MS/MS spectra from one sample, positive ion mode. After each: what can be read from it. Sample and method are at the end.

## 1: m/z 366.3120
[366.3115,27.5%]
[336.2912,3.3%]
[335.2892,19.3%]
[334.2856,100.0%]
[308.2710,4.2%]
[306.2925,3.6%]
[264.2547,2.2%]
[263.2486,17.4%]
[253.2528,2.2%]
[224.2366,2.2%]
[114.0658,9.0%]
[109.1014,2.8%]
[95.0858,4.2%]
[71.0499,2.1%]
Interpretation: C21H40N3O2+; most likely C21H39N3O2 as [M+H]+. No structure assigned. Estimated probability 0.70. Elutes at 7.4 min.
Annotated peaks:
95.0858 C7H11+
114.0658 C4H8N3O+
263.2486 C17H31N2+
308.2710 C18H34N3O+ loss of C3H6O
334.2856 C20H36N3O+ loss of CH4O
366.3115 precursor

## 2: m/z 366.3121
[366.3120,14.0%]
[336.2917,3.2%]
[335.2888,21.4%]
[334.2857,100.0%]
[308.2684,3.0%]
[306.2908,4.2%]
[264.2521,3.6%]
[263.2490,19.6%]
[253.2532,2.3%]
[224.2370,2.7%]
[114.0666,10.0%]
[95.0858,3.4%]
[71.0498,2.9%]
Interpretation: C21H40N3O2+; most likely C21H39N3O2 as [M+H]+. No structure assigned. Estimated probability 0.70. Elutes at 7.5 min.
Annotated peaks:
114.0666 C4H8N3O+
263.2490 C17H31N2+
306.2908 C19H36N3+ loss of C2H4O2
334.2857 C20H36N3O+ loss of CH4O
366.3120 precursor

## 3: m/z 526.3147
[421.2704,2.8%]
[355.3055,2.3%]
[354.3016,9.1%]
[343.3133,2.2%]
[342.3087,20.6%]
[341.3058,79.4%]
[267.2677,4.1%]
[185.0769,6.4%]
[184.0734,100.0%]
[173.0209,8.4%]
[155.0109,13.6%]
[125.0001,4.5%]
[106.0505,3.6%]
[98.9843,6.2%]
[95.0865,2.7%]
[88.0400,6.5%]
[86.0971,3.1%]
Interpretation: Tentatively the lipid LPS 18:0 (C24H48NO9P, [M+H]+). Estimated probability 0.57. Elutes at 7.6 min.
Annotated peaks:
88.0400 C3H6NO2+
98.9843 H4O4P+
125.0001 C2H6O4P+
155.0109 C3H8O5P+
173.0209 C3H10O6P+
184.0734 C5H15NO4P+
341.3058 C21H41O3+
354.3016 C21H40NO3+

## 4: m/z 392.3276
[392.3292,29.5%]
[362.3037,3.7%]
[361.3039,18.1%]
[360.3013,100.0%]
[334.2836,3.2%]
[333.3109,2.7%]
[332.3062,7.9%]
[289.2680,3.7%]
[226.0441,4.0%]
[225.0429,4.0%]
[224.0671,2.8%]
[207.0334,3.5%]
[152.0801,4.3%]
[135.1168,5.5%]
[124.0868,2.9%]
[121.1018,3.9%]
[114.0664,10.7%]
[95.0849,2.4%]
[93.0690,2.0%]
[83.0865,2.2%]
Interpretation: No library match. Ranked ion formulas (unconfirmed): C23H42N3O2+, score 0.38. Mass differences fit CH4O to 360.3013. Small ions: 135.1168 C10H15+, 114.0664 C4H8N3O+. Elutes at 7.6 min.

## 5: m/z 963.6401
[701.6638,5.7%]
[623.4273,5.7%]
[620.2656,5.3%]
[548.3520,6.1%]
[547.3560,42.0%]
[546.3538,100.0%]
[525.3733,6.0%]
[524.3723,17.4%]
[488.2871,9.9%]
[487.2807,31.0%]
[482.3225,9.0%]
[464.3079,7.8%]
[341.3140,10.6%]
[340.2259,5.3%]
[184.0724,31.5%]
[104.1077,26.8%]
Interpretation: Best ion formula, uncertain: C46H97N2O14P2+. A better scan would help confirm this. Estimated probability 0.71. Elutes at 7.7 min.
Annotated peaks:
104.1077 C5H14NO+
340.2259 C15H35NO5P+
623.4273 C32H64O9P+

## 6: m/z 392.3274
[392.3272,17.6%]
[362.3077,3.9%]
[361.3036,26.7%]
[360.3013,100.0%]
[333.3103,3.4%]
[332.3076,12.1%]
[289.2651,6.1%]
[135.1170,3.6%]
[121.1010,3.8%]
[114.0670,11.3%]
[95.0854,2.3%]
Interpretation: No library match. Ranked ion formulas (unconfirmed): C23H42N3O2+, score 0.50. If right, neutral C23H41N3O2, [M+H]+. Assuming C23H42N3O2+: peaks explained: 360.3013 C22H38N3O+, 332.3076 C21H38N3+, 289.2651 C19H33N2+, 114.0670 C4H8N3O+. Mass differences fit CH4O to 360.3013, C2H4O2 to 332.3076. Elutes at 7.7 min.

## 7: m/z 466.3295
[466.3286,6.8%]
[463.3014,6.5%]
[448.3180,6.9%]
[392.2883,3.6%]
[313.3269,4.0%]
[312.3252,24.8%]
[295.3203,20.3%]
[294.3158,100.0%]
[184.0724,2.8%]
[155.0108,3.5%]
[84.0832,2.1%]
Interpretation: C23H49NO6P+; most likely C23H48NO6P as [M+H]+. No structure assigned. A better scan would help confirm this. Estimated probability 0.90. Elutes at 7.7 min.
Annotated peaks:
294.3158 C20H40N+
448.3180 C23H47NO5P+ loss of H2O
466.3286 precursor

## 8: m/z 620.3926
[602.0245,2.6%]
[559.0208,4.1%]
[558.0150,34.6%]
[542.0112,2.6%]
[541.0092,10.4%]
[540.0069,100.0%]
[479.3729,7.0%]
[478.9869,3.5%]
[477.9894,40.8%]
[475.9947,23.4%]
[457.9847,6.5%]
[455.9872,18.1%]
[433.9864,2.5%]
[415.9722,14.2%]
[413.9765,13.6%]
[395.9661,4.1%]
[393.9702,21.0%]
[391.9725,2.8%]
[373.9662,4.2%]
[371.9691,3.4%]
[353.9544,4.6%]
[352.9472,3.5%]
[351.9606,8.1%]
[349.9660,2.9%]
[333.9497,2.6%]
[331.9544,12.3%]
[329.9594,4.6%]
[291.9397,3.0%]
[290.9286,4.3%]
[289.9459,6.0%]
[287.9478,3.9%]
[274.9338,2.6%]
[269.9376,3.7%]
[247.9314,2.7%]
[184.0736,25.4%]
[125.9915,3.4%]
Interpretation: Best ion formula, uncertain: C31H59NO9P+. A better scan would help confirm this. Much of the strong signal is not assigned to this ion. Elutes at 8.1 min.

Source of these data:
Source given for the study: food metagenome
MS platform: maXis
Study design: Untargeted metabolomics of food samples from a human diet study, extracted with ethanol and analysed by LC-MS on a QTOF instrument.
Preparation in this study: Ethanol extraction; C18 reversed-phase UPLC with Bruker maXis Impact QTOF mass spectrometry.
This injection: material: food; extract: ethanol; method: C18 RP-UPLC, Bruker maXis Impact QTOF
Title: ONR - Human Diet - QTOF
Keywords: food
